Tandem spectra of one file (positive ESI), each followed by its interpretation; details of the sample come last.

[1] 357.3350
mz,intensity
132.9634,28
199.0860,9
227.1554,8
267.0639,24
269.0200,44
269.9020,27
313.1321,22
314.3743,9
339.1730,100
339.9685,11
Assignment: Tentative composition C22H45O3+. Another ion of the same compound would help confirm this. Some main peaks are unassigned, so the spectrum may be mixed. Eluted at 39.7 min.

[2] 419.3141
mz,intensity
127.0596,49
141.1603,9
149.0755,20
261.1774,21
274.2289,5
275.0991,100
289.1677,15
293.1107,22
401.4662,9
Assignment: The ion is C26H43O4+. A better scan would help confirm this. Some main peaks are unassigned, so the spectrum may be mixed. Eluted at 39.4 min.

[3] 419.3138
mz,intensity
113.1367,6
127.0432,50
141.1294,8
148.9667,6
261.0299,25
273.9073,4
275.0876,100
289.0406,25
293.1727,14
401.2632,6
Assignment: Tentative composition C26H43O4+. A better scan would help confirm this. Some main peaks are unassigned, so the spectrum may be mixed. Eluted at 38.3 min.

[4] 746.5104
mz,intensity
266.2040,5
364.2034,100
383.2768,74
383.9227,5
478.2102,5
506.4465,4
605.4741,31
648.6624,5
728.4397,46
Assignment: Tentative composition C43H73NO7P+. A better scan would help confirm this. Eluted at 39.1 min.

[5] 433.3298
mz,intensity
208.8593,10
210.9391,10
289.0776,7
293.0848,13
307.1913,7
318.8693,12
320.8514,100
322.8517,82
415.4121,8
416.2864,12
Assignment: Tentative composition C27H45O4+. Another ion of the same compound would help confirm this. Some main peaks are unassigned, so the spectrum may be mixed. Eluted at 39.4 min.

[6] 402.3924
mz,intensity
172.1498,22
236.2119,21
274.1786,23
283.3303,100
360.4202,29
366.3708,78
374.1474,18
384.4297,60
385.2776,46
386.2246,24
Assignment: Tentative composition C24H52NO3+. Eluted at 40.0 min.

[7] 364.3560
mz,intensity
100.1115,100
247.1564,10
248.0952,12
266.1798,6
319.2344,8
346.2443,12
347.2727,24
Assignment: Tentative composition C24H46NO+. Eluted at 38.6 min.
Fragment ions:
100.1115: C6H14N+

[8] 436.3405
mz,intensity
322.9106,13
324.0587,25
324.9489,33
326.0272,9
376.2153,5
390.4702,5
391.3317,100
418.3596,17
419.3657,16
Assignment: Tentative composition C26H46NO4+. A better scan would help confirm this. Some main peaks are unassigned, so the spectrum may be mixed. Eluted at 39.5 min.

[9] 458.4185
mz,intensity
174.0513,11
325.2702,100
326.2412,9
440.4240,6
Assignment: The ion is C27H56NO4+. A better scan would help confirm this. Some main peaks are unassigned, so the spectrum may be mixed. Eluted at 39.7 min.

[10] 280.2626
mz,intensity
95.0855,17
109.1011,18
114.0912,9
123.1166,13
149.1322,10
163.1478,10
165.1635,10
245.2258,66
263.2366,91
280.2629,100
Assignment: Probably FA 18:2 amide, C18H33NO, as [M+H]+. Eluted at 39.0 min.
Fragment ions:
280.2629: C18H34NO+ (precursor)
263.2366: C18H31O+ (loss of NH3)
245.2258: C18H29+ (loss of H2O + NH3)
165.1635: C12H21+
163.1478: C12H19+
149.1322: C11H17+
123.1166: C9H15+
114.0912: C6H12NO+
109.1011: C8H13+
95.0855: C7H11+

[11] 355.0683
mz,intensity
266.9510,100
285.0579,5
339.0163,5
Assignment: Reads as siloxane background ion. A better scan would help confirm this. Eluted at 39.9 min.

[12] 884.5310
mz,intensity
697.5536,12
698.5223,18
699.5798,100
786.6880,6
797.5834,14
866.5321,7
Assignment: Tentatively the lipid PI 38:6 (C47H79O13P, [M+H]+). What was isolated is the M+1 isotope of that ion. Eluted at 39.6 min.

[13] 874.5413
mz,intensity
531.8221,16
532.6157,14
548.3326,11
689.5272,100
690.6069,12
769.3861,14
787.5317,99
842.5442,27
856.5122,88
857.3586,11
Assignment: Tentative composition C45H81NO13P+. Another ion of the same compound would help confirm this. Eluted at 39.9 min.
Fragment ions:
856.5122: C45H77O13P+•
689.5272: C42H74O5P+
548.3326: C27H51NO8P+

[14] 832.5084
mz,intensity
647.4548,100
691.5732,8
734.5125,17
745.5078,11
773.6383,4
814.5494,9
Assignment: Ion C46H75NO10P+, likely [M+H]+ of C46H74NO10P; structure open. A better scan would help confirm this. Eluted at 39.8 min.
Fragment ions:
734.5125: C42H73NO7P+ (loss of C4H2O3)
647.4548: C42H64O3P+

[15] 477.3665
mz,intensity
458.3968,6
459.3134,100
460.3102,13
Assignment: Tentative composition C28H49N2O4+. A better scan would help confirm this. Some main peaks are unassigned, so the spectrum may be mixed. Eluted at 38.8 min.

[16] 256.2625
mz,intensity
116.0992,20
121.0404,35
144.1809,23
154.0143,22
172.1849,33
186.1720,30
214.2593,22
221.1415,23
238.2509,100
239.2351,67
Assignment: Tentative composition C16H34NO+. Eluted at 39.2 min.

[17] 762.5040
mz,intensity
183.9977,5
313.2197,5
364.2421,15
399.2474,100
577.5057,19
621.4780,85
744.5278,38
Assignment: The ion is C43H73NO8P+. Eluted at 38.8 min.

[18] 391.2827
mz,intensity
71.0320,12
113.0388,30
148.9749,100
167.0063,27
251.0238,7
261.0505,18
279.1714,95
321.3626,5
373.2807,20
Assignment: Tentative composition C24H39O4+. A better scan would help confirm this. Some main peaks are unassigned, so the spectrum may be mixed. Eluted at 39.0 min.

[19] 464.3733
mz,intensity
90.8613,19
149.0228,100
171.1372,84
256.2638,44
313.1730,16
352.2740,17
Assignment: Tentative composition C28H50NO4+. A better scan would help confirm this. Eluted at 38.4 min.
Fragment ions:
352.2740: C25H36O+•
256.2638: C16H34NO+
171.1372: C10H19O2+
149.0228: C8H5O3+

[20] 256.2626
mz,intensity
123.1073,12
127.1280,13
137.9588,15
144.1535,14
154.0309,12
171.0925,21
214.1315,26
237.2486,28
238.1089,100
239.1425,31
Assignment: Tentative composition C16H34NO+. Eluted at 38.2 min.

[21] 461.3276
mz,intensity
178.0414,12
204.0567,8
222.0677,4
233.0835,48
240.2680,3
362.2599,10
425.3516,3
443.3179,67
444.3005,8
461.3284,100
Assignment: Formula candidates: C28H46ClN2O+, score 0.42. Mass differences fit H2O to 443.3179. Eluted at 39.4 min.

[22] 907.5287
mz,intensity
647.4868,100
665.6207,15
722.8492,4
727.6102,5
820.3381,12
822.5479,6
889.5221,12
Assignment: Tentative composition C49H80O13P+. A better scan would help confirm this. Eluted at 39.3 min.
Fragment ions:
889.5221: C49H78O12P+ (loss of H2O)
647.4868: C39H67O7+

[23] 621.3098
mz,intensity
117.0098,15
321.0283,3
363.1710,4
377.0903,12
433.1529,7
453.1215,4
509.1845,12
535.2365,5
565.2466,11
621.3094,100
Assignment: Ion C33H51O7P2+, likely [M+H]+ of C33H50O7P2; structure open. A better scan would help confirm this. Eluted at 38.4 min.
Fragment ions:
621.3094: C33H51O7P2+ (precursor)
565.2466: C29H43O7P2+ (loss of C4H8)
535.2365: C28H41O6P2+ (loss of C5H10O)
509.1845: C25H35O7P2+
453.1215: C21H27O7P2+
433.1529: C19H31O7P2+
377.0903: C15H23O7P2+
363.1710: C20H28O4P+
321.0283: C11H15O7P2+
Structure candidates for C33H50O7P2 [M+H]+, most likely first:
CC(C)(C)c1ccc(OP2OCC3(CO2)COP(=O)(Oc2ccc(C(C)(C)C)cc2C(C)(C)C)OC3)c(C(C)(C)C)c1 (0.29)
CC(C)(C)c1ccc(OP2(=O)OCC3(CO2)COP(=O)(c2ccc(C(C)(C)C)cc2C(C)(C)C)OC3)c(C(C)(C)C)c1 (in silico) (0.03)
other (0.68)

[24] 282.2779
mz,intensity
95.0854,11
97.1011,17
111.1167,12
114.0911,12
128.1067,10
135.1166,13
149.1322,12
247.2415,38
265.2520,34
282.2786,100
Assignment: Tentatively the lipid FA 18:1 amide (C18H35NO, [M+H]+). Eluted at 39.2 min.
Fragment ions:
282.2786: C18H36NO+ (precursor)
265.2520: C18H33O+ (loss of NH3)
247.2415: C18H31+ (loss of H2O + NH3)
149.1322: C11H17+
135.1166: C10H15+
128.1067: C7H14NO+
114.0911: C6H12NO+
111.1167: C8H15+
97.1011: C7H13+
95.0854: C7H11+

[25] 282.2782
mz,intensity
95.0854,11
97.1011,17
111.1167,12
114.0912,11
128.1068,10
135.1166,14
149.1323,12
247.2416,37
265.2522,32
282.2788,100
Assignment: Tentatively the lipid FA 18:1 amide (C18H35NO, [M+H]+). Eluted at 38.2 min.
Fragment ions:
282.2788: C18H36NO+ (precursor)
265.2522: C18H33O+ (loss of NH3)
247.2416: C18H31+ (loss of H2O + NH3)
149.1323: C11H17+
135.1166: C10H15+
128.1068: C7H14NO+
114.0912: C6H12NO+
111.1167: C8H15+
97.1011: C7H13+
95.0854: C7H11+

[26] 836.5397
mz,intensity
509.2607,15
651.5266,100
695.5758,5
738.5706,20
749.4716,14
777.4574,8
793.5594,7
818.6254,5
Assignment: Tentative composition C46H79NO10P+. Likely class: Glycerophospholipids. Eluted at 39.3 min.
Fragment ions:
749.4716: C42H70O9P+ (loss of C4H9NO)

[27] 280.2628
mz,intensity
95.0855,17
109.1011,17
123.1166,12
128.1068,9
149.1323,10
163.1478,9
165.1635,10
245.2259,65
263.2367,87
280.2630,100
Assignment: Tentatively the lipid FA 18:2 amide (C18H33NO, [M+H]+). Eluted at 40.1 min.
Fragment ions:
280.2630: C18H34NO+ (precursor)
263.2367: C18H31O+ (loss of NH3)
245.2259: C18H29+ (loss of H2O + NH3)
165.1635: C12H21+
163.1478: C12H19+
149.1323: C11H17+
128.1068: C7H14NO+
123.1166: C9H15+
109.1011: C8H13+
95.0855: C7H11+

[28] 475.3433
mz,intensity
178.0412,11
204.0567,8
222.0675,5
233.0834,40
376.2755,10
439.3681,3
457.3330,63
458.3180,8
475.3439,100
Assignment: Formula candidates: C29H48ClN2O+, score 0.12. Mass differences fit NH3 to 458.3180, H2O to 457.3330. Eluted at 38.8 min.

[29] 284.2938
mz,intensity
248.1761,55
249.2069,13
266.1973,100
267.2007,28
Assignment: Tentative composition C18H38NO+. Some main peaks are unassigned, so the spectrum may be mixed. Eluted at 39.2 min.

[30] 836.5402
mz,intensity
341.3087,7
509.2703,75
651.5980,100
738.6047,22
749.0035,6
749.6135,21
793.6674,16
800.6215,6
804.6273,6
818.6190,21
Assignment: Tentative composition C46H79NO10P+. Eluted at 38.3 min.

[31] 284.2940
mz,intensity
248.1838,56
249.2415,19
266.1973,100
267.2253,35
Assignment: Tentative composition C18H38NO+. Some main peaks are unassigned, so the spectrum may be mixed. Eluted at 38.2 min.

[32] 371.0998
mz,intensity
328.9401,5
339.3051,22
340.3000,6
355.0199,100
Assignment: Reads as siloxane background ion. A better scan would help confirm this. Eluted at 39.8 min.

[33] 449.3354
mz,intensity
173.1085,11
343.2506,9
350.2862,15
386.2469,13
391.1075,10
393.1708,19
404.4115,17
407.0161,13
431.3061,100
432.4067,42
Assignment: Tentative composition C26H45N2O4+. A better scan would help confirm this. Eluted at 38.2 min.

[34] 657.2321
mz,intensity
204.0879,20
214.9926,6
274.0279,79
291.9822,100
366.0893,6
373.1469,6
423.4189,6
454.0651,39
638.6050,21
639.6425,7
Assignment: Tentative composition C25H41N2O18+. Eluted at 39.1 min.
Fragment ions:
454.0651: C11H20NO18+
373.1469: C17H25O9+
204.0879: C11H12N2O2+•
Structure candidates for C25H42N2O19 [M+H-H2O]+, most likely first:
6'-SLN, CC(=O)NC1C(O)OC(CO)C(OC2OC(COC3(C(=O)O)CC(O)C(NC(C)=O)C(C(O)C(O)CO)O3)C(O)C(O)C2O)C1O (0.10)
other (0.90)

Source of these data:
Organism or sample type: Mus musculus
MS platform: LTQ Orbitrap Velos
Study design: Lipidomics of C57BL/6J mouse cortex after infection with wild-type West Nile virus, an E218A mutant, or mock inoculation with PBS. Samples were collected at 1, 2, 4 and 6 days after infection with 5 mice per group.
Treatment: mock (PBS)
Material: brain cortex
Time: 2 days
Method: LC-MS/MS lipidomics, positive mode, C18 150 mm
Strain: C57BL/6J
Extract: MPLEx chloroform/methanol, lipid phase
Study: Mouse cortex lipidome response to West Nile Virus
